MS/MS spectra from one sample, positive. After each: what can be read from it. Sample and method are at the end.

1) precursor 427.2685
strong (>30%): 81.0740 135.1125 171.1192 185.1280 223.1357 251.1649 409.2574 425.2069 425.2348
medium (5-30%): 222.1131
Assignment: Mass differences fit H2O to 409.2574. Fragments with one fitting formula: 135.1125 C5H15N2O2+. Observed at 4.5 min.

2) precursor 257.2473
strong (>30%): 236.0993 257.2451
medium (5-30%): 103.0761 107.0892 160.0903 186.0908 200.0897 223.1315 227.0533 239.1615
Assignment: Fragments with one fitting formula: 103.0761 C5H11O2+. Observed at 4.6 min.

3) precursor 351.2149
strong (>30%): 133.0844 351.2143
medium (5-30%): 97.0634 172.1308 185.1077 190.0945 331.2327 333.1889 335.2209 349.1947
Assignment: Ion formula probably C20H31O5+. A better scan would help confirm this. Much of the strong signal is not assigned to this ion. Observed at 4.6 min.

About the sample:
Source: Homo sapiens
Acquired on: maXis
Preparation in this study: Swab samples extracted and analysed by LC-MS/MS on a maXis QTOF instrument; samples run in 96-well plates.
Material: skin of right hand
Project: Amazon skin and environmental samples
Repository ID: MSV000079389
